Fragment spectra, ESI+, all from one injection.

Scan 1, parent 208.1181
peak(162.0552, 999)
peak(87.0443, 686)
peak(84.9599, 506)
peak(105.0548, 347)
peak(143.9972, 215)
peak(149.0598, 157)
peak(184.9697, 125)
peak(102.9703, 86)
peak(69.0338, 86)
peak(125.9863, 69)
Ion C8H18NO5+, likely [M+NH4]+ of C8H14O5; structure open. Some main peaks are unassigned, so the spectrum may be mixed. Eluted at 105 s.

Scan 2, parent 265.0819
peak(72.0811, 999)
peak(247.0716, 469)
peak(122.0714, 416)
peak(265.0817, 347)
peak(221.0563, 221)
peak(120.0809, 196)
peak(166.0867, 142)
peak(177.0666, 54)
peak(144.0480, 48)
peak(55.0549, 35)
Ion formula probably C12H13N2O5+. Eluted at 109 s.

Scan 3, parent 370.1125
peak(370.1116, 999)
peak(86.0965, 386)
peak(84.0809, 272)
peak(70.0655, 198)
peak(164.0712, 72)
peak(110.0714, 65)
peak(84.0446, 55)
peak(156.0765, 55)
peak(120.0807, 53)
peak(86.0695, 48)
Ion formula probably C15H17N5NaO5+. This ion alone may not settle the call. Eluted at 124 s.
Fragment ions: 370.1116 = precursor | 164.0712 = C9H10NO2+ | 156.0765 = C6H10N3O2+ | 120.0807 = C8H10N+ | 110.0714 = C5H8N3+ | 86.0965 = C5H12N+ | 84.0809 = C5H10N+ | 84.0446 = C4H6NO+ | 70.0655 = C4H8N+

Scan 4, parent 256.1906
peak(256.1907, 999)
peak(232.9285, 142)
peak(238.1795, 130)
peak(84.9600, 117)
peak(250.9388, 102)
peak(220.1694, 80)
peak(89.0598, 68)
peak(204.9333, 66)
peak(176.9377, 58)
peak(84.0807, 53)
Ion C14H26NO3+, likely [M+H]+ of C14H25NO3; structure open. Eluted at 126 s.

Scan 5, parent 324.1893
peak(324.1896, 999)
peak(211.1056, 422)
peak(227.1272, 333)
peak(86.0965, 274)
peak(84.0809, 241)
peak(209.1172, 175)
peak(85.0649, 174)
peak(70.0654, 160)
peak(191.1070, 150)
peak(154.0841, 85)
Ion C14H27N3NaO4+, likely [M+Na]+ of C14H27N3O4; structure open. This scan alone may not settle the call. Eluted at 127 s.
Fragment ions: 324.1896 = precursor | 227.1272 = C12H19O4+ (C2H8N3Na lost) | 211.1056 = C8H16N2NaO3+ | 209.1172 = C12H17O3+ | 191.1070 = C12H15O2+ | 154.0841 = C6H13NNaO2+ | 86.0965 = C5H12N+ | 85.0649 = C5H9O+ | 84.0809 = C5H10N+ | 70.0654 = C4H8N+
Possible structures for C14H27N3O4 [M+Na]+ (probability): Leu-Ala-Val, CC(C)CC(N)C(=O)NC(C)C(=O)NC(C(=O)O)C(C)C (0.08) | Ile-Ala-Val, CCC(C)C(N)C(=O)NC(C)C(=O)NC(C(=O)O)C(C)C (0.06) | Ala-Leu-Val, CC(C)CC(NC(=O)C(C)N)C(=O)NC(C(=O)O)C(C)C (0.06) | Ala-Ile-Val, CCC(C)C(NC(=O)C(C)N)C(=O)NC(C(=O)O)C(C)C (0.05) | none of these (0.75)

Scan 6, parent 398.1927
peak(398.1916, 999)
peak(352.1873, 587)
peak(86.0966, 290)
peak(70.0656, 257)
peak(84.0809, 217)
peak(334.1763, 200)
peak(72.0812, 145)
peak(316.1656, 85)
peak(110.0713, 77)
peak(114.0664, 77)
Ion formula probably C18H28N3O7+. Eluted at 132 s.
Fragment ions: 398.1916 = precursor | 352.1873 = C17H26N3O5+ (CH2O2 lost) | 334.1763 = C17H24N3O4+ (CH2O2 + H2O lost) | 316.1656 = C17H22N3O3+ (CH6O4 lost) | 114.0664 = C4H8N3O+ | 110.0713 = C5H8N3+ | 86.0966 = C5H12N+ | 84.0809 = C5H10N+ | 72.0812 = C4H10N+ | 70.0656 = C4H8N+

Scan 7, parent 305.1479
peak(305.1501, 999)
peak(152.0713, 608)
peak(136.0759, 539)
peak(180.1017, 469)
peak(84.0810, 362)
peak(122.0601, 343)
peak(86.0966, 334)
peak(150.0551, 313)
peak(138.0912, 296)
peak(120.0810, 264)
By mass alone: 152.0713 C8H10NO2+, 136.0759 C8H10NO+, 122.0601 C7H8NO+, 120.0810 C8H10N+, 86.0966 C5H12N+, 84.0810 C5H10N+. Commonly read as 136.0759 (tyrosine immonium), 120.0810 (phenylalanine immonium), 86.0966 (leucine or isoleucine immonium), though other structures fit. Formula: undetermined. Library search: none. Eluted at 132 s.

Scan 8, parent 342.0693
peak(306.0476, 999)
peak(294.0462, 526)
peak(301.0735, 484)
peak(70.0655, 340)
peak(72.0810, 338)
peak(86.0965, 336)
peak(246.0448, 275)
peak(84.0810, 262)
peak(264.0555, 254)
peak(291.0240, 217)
Precursor loses 2 H2O to 306.0476. By mass alone: 86.0965 C5H12N+, 84.0810 C5H10N+, 72.0810 C4H10N+, 70.0655 C4H8N+. Commonly read as 86.0965 (leucine or isoleucine immonium), 84.0810 (lysine or pipecolate immonium), 70.0655 (proline immonium), though other structures fit. Formula: undetermined. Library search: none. Eluted at 135 s.

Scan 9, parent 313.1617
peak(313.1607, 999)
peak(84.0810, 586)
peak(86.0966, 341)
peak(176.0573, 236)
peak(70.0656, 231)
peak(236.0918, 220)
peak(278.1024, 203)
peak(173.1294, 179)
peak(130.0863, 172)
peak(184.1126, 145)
By mass alone: 130.0863 C6H12NO2+, 86.0966 C5H12N+, 84.0810 C5H10N+, 70.0656 C4H8N+. Commonly read as 86.0966 (leucine or isoleucine immonium), 84.0810 (lysine or pipecolate immonium), 70.0656 (proline immonium), though other structures fit. Formula: undetermined. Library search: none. Eluted at 136 s.

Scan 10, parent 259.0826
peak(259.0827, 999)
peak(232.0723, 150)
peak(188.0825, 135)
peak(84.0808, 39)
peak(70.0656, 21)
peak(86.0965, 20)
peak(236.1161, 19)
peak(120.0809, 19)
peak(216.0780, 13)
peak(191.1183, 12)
Ion C12H11N4O3+, likely [M+H]+ of C12H10N4O3; structure open. This scan alone may not settle the call. Eluted at 138 s.
Fragment ions: 259.0827 = precursor | 232.0723 = C11H10N3O3+ (HCN lost) | 188.0825 = C10H10N3O+ (C2HNO2 lost)
Possible structures for C12H10N4O3 [M+H]+ (probability): 11-hydroxylumichrome, Cc1cc2nc3[nH]c(=O)[nH]c(=O)c3nc2cc1CO (0.12) | 8-methoxy-7-methyl-1H-benzo[g]pteridine-2,4-dione, COc1cc2nc3[nH]c(=O)[nH]c(=O)c3nc2cc1C (0.03) | none of these (0.85)

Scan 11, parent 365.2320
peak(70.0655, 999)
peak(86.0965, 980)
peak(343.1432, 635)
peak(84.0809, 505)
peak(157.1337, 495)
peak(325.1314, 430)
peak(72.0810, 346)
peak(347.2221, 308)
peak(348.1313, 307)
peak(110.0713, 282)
Precursor loses H2O to 347.2221. By mass alone: 157.1337 C8H17N2O+, 110.0713 C5H8N3+, 86.0965 C5H12N+, 84.0809 C5H10N+, 72.0810 C4H10N+, 70.0655 C4H8N+. Commonly read as 110.0713 (histidine immonium), 86.0965 (leucine or isoleucine immonium), 84.0809 (lysine or pipecolate immonium), though other structures fit. Formula: undetermined. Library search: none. Eluted at 138 s.

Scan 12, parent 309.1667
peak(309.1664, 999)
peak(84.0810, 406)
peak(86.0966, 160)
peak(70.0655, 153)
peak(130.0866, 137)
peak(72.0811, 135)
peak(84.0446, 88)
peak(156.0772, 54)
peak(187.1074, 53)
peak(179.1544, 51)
By mass alone: 130.0866 C6H12NO2+, 86.0966 C5H12N+, 84.0810 C5H10N+, 84.0446 C4H6NO+, 72.0811 C4H10N+, 70.0655 C4H8N+. Commonly read as 86.0966 (leucine or isoleucine immonium), 84.0810 (lysine or pipecolate immonium), 84.0446 (glutamate or glutamine fragment), though other structures fit. Formula: undetermined. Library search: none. Eluted at 140 s.

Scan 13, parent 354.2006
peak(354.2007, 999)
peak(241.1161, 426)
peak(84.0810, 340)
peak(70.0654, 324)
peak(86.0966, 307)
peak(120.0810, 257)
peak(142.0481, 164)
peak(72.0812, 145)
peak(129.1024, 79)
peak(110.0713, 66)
Ion C15H29N3NaO5+, likely [M+Na]+ of C15H29N3O5; structure open. Eluted at 141 s.
Fragment ions: 354.2007 = precursor | 241.1161 = C9H18N2NaO4+ | 142.0481 = C4H9NNaO3+ | 129.1024 = C6H13N2O+ | 120.0810 = C8H10N+ | 110.0713 = C5H8N3+ | 86.0966 = C5H12N+ | 84.0810 = C5H10N+ | 72.0812 = C4H10N+ | 70.0654 = C4H8N+

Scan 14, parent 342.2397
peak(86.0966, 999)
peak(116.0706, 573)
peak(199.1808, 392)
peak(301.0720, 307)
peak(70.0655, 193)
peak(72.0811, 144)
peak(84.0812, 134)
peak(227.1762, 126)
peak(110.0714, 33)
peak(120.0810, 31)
Tentatively Ile-Ile-Pro, CCC(C)C(N)C(=O)NC(C(=O)N1CCCC1C(=O)O)C(C)CC or a related isomer (C17H31N3O4, [M+H]+). Eluted at 142 s.
Fragment ions: 227.1762 = C12H23N2O2+ | 199.1808 = C11H23N2O+ | 116.0706 = C5H10NO2+ | 86.0966 = C5H12N+ | 84.0812 = C5H10N+ | 72.0811 = C4H10N+ | 70.0655 = C4H8N+
Possible structures for C17H31N3O4 [M+H]+ (probability): Ile-Ile-Pro, CCC(C)C(N)C(=O)NC(C(=O)N1CCCC1C(=O)O)C(C)CC (0.25) | Ile-Leu-Pro, CCC(C)C(N)C(=O)NC(CC(C)C)C(=O)N1CCCC1C(=O)O (0.08) | Leu-Ile-Pro, CCC(C)C(NC(=O)C(N)CC(C)C)C(=O)N1CCCC1C(=O)O (0.05) | Leu-Leu-Pro, CC(C)CC(N)C(=O)NC(CC(C)C)C(=O)N1CCCC1C(=O)O (0.05) | none of these (0.57)

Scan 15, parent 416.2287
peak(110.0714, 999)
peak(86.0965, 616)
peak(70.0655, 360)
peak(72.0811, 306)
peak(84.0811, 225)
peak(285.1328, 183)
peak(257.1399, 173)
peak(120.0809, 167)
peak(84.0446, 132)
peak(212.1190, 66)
Tentatively CC(C)CC(NC(=O)C(N)Cc1cnc[nH]1)C(=O)NC(Cc1ccccc1)C(=O)O or a related isomer (C21H29N5O4, [M+H]+). Eluted at 145 s.
Fragment ions: 257.1399 = C14H17N4O+ | 212.1190 = C13H14N3+ | 120.0809 = C8H10N+ | 110.0714 = C5H8N3+ | 86.0965 = C5H12N+ | 84.0811 = C5H10N+ | 84.0446 = C4H6NO+ | 72.0811 = C4H10N+ | 70.0655 = C4H8N+

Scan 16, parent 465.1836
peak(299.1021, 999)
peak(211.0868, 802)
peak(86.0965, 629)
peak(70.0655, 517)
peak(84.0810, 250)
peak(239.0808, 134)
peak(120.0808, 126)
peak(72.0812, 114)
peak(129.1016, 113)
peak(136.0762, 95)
By mass alone: 136.0762 C8H10NO+, 120.0808 C8H10N+, 86.0965 C5H12N+, 84.0810 C5H10N+, 72.0812 C4H10N+, 70.0655 C4H8N+. Commonly read as 86.0965 (leucine or isoleucine immonium), 84.0810 (lysine or pipecolate immonium), 70.0655 (proline immonium), though other structures fit. Formula: undetermined. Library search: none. Eluted at 146 s.

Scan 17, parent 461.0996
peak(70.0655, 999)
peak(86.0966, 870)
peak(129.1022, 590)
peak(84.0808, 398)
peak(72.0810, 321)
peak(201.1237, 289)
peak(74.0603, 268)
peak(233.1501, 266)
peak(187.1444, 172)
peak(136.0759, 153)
By mass alone: 136.0759 C8H10NO+, 129.1022 C6H13N2O+, 86.0966 C5H12N+, 84.0808 C5H10N+, 74.0603 C3H8NO+, 72.0810 C4H10N+, 70.0655 C4H8N+. Commonly read as 136.0759 (tyrosine immonium), 86.0966 (leucine or isoleucine immonium), 84.0808 (lysine or pipecolate immonium), though other structures fit. Tentative formulas, best first: C12H21N4O15+ 0.30. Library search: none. Eluted at 148 s.

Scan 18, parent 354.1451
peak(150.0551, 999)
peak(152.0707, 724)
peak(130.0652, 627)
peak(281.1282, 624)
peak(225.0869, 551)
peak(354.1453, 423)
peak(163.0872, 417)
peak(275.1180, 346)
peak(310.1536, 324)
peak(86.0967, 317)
Ion C19H20N3O4+, likely [M+H]+ of C19H19N3O4; structure open. Eluted at 150 s.
Fragment ions: 354.1453 = precursor | 281.1282 = C17H17N2O2+ (C2H3NO2 lost) | 275.1180 = C18H15N2O+ (CH5NO3 lost) | 225.0869 = C10H13N2O4+ | 163.0872 = C9H11N2O+ | 152.0707 = C8H10NO2+ | 150.0551 = C8H8NO2+ | 130.0652 = C9H8N+ | 86.0967 = C5H12N+
Possible structures for C19H19N3O4 [M+H]+ (probability): Cc1ncc(CO)c(C2NC(C(=O)O)Cc3c2[nH]c2ccccc32)c1O (0.46) | Cc1ncc(CO)c(C=NC(Cc2c[nH]c3ccccc23)C(=O)O)c1O (0.09) | O=C(O)C1=CC(=CC=NC(Cc2c[nH]c3ccccc23)C(=O)O)CCN1 (0.03) | none of these (0.42)

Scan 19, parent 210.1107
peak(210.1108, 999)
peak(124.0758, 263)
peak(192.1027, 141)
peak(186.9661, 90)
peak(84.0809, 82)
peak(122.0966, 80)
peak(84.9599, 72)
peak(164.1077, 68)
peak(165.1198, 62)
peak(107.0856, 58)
By mass alone: 124.0758 C7H10NO+, 122.0966 C8H12N+, 107.0856 C8H11+, 84.0809 C5H10N+. Commonly read as 84.0809 (lysine or pipecolate immonium), though other structures fit. Formula: undetermined. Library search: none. Eluted at 151 s.

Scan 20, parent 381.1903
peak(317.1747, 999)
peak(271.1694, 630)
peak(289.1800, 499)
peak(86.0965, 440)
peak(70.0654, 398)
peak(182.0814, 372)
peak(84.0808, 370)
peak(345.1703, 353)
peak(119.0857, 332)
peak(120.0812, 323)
Precursor loses 2 H2O to 345.1703, CH2O2 + H2O to 317.1747. By mass alone: 120.0812 C8H10N+, 119.0857 C9H11+, 86.0965 C5H12N+, 84.0808 C5H10N+, 70.0654 C4H8N+. Commonly read as 120.0812 (phenylalanine immonium), 86.0965 (leucine or isoleucine immonium), 84.0808 (lysine or pipecolate immonium), though other structures fit. Formula: undetermined. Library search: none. Eluted at 155 s.

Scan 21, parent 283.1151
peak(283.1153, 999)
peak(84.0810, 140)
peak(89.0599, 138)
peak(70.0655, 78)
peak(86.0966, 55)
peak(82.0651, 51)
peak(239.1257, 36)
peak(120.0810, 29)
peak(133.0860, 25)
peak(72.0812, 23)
Precursor loses CO2 to 239.1257. By mass alone: 133.0860 C6H13O3+, 120.0810 C8H10N+, 89.0599 C4H9O2+, 86.0966 C5H12N+, 84.0810 C5H10N+, 82.0651 C5H8N+, 72.0812 C4H10N+, 70.0655 C4H8N+. Commonly read as 133.0860 (polyethylene glycol unit), 120.0810 (phenylalanine immonium), 89.0599 (polyethylene glycol unit), though other structures fit. Formula: undetermined. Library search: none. Eluted at 155 s.

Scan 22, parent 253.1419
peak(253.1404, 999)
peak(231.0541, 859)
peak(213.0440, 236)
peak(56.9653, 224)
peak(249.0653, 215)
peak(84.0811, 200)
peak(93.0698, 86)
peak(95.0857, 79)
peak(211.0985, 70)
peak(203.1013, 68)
By mass alone: 95.0857 C7H11+, 93.0698 C7H9+, 84.0811 C5H10N+. Commonly read as 84.0811 (lysine or pipecolate immonium), though other structures fit. Formula: undetermined. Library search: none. Eluted at 160 s.

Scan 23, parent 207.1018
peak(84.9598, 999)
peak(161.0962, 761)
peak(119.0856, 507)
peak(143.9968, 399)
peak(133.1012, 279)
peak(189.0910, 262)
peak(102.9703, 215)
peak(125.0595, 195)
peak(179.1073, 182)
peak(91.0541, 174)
Composition C12H15O3+; not identified further. Eluted at 161 s.
Fragment ions: 189.0910 = C12H13O2+ (H2O lost) | 179.1073 = C11H15O2+ (CO lost) | 161.0962 = C11H13O+ (CH2O2 lost) | 133.1012 = C10H13+ (C2H2O3 lost) | 125.0595 = C7H9O2+ (C5H6O lost) | 119.0856 = C9H11+ (C3H4O3 lost) | 91.0541 = C7H7+
Possible structures for C12H14O3 [M+H]+ (probability): 4-methyl-2-oxatricyclo[6.3.1.04,12]dodec-7-ene-3,9-dione, CC12CCC=C3C(=O)CCC(OC1=O)C32 (0.08) | 3a,4,5,6,9,10-hexahydro-1H-benzo[d][1]benzofuran-2,8-dione, O=C1C=C2CCCC3OC(=O)CC23CC1 (0.08) | CC12CCC(=O)C1C1(C=CC(=O)O1)CC2 (0.06) | none of these (0.78)

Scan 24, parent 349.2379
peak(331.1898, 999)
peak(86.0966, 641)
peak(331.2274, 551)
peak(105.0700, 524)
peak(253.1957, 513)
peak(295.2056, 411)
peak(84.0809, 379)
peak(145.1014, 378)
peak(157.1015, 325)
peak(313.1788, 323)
Precursor loses H2O to 331.2274, 3 H2O to 295.2056. By mass alone: 157.1015 C12H13+, 145.1014 C11H13+, 105.0700 C8H9+, 86.0966 C5H12N+, 84.0809 C5H10N+. Commonly read as 86.0966 (leucine or isoleucine immonium), 84.0809 (lysine or pipecolate immonium), though other structures fit. Formula: undetermined. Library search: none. Eluted at 164 s.

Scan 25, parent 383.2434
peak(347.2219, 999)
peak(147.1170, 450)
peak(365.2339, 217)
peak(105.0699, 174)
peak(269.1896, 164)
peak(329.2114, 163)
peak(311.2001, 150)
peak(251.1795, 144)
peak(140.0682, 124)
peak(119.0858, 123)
Ion C21H35O6+, likely [M+H]+ of C21H34O6; structure open. Eluted at 164 s.
Fragment ions: 365.2339 = C21H33O5+ (H2O lost) | 347.2219 = C21H31O4+ (2 H2O lost) | 329.2114 = C21H29O3+ (3 H2O lost) | 311.2001 = C21H27O2+ (H8O4 lost) | 269.1896 = C19H25O+ | 251.1795 = C19H23+ | 147.1170 = C11H15+ | 119.0858 = C9H11+ | 105.0699 = C8H9+

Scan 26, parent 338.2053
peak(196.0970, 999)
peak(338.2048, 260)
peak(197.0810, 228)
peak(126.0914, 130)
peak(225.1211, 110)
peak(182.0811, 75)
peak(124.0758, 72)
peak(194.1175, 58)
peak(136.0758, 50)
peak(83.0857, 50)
Ion C15H29N3NaO4+, likely [M+Na]+ of C15H29N3O4; structure open. This scan alone may not settle the call. Eluted at 166 s.
Fragment ions: 338.2048 = precursor | 225.1211 = C9H18N2NaO3+ | 197.0810 = C10H13O4+ | 196.0970 = C10H14NO3+ | 194.1175 = C11H16NO2+ | 182.0811 = C9H12NO3+ | 136.0758 = C8H10NO+ | 126.0914 = C7H12NO+ | 124.0758 = C7H10NO+ | 83.0857 = C6H11+

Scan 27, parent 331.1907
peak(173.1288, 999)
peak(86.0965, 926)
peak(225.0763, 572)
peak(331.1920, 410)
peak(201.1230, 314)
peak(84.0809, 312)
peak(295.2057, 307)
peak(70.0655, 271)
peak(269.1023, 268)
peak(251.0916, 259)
By mass alone: 173.1288 C8H17N2O2+, 86.0965 C5H12N+, 84.0809 C5H10N+, 70.0655 C4H8N+. Commonly read as 86.0965 (leucine or isoleucine immonium), 84.0809 (lysine or pipecolate immonium), 70.0655 (proline immonium), though other structures fit. Formula: undetermined. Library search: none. Eluted at 167 s.

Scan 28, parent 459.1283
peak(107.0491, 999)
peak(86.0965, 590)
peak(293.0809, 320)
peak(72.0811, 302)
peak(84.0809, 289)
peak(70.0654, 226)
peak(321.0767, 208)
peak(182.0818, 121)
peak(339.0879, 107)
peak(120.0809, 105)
By mass alone: 120.0809 C8H10N+, 107.0491 C7H7O+, 86.0965 C5H12N+, 84.0809 C5H10N+, 72.0811 C4H10N+, 70.0654 C4H8N+. Commonly read as 86.0965 (leucine or isoleucine immonium), 84.0809 (lysine or pipecolate immonium), 70.0654 (proline immonium), though other structures fit. Formula: undetermined. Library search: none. Eluted at 170 s.

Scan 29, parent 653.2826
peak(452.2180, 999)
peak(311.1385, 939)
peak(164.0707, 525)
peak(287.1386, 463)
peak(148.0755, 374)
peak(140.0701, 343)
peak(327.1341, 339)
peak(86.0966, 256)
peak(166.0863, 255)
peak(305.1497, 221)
Ion formula probably C33H41N4O10+. Eluted at 171 s.
Fragment ions: 452.2180 = C25H30N3O5+ | 327.1341 = C18H19N2O4+ | 311.1385 = C18H19N2O3+ | 305.1497 = C16H21N2O4+ | 287.1386 = C16H19N2O3+ | 166.0863 = C9H12NO2+ | 164.0707 = C9H10NO2+ | 148.0755 = C9H10NO+ | 140.0701 = C7H10NO2+ | 86.0966 = C5H12N+

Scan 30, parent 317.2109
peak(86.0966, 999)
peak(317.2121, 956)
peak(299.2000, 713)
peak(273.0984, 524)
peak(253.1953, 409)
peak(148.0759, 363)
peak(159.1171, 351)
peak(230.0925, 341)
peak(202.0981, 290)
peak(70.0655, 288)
Precursor loses H2O to 299.2000, CH2O2 + H2O to 253.1953. By mass alone: 159.1171 C12H15+, 86.0966 C5H12N+, 70.0655 C4H8N+. Commonly read as 86.0966 (leucine or isoleucine immonium), 70.0655 (proline immonium), though other structures fit. Formula: undetermined. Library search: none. Eluted at 172 s.

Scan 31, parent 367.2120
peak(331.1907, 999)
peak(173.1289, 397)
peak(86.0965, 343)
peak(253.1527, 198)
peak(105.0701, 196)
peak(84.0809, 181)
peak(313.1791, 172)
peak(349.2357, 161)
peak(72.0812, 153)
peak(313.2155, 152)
Precursor loses 2 H2O to 331.1907. By mass alone: 173.1289 C8H17N2O2+, 105.0701 C8H9+, 86.0965 C5H12N+, 84.0809 C5H10N+, 72.0812 C4H10N+. Commonly read as 86.0965 (leucine or isoleucine immonium), 84.0809 (lysine or pipecolate immonium), though other structures fit. Tentative formulas, best first: C21H27N4O2+ 0.13. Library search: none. Eluted at 173 s.

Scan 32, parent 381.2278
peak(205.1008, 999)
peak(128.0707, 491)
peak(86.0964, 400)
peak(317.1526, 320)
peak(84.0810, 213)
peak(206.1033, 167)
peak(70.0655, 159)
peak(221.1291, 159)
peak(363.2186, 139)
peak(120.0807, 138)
Precursor loses H2O to 363.2186. By mass alone: 128.0707 C6H10NO2+, 120.0807 C8H10N+, 86.0964 C5H12N+, 84.0810 C5H10N+, 70.0655 C4H8N+. Commonly read as 86.0964 (leucine or isoleucine immonium), 84.0810 (lysine or pipecolate immonium), 70.0655 (proline immonium), though other structures fit. Tentative formulas, best first: C22H29N4O2+ 0.42. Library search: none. Eluted at 175 s.

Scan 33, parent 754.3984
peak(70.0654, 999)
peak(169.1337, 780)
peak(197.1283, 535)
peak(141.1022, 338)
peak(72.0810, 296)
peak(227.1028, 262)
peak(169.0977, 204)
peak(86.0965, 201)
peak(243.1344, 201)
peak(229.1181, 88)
By mass alone: 169.1337 C9H17N2O+, 141.1022 C7H13N2O+, 86.0965 C5H12N+, 72.0810 C4H10N+, 70.0654 C4H8N+. Commonly read as 86.0965 (leucine or isoleucine immonium), 70.0654 (proline immonium), though other structures fit. Formula: undetermined. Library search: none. Eluted at 176 s.

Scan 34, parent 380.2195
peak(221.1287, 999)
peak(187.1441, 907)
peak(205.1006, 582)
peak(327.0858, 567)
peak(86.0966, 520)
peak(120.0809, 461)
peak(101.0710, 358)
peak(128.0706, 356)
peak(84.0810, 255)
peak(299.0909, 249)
Tentatively Thr-Ile-Phe, CCC(C)C(NC(=O)C(N)C(C)O)C(=O)NC(Cc1ccccc1)C(=O)O or a related isomer (C19H29N3O5, [M+H]+). Eluted at 177 s.
Fragment ions: 221.1287 = C12H17N2O2+ | 205.1006 = C16H13+ | 187.1441 = C9H19N2O2+ | 128.0706 = C6H10NO2+ | 120.0809 = C8H10N+ | 101.0710 = C4H9N2O+ | 86.0966 = C5H12N+ | 84.0810 = C5H10N+
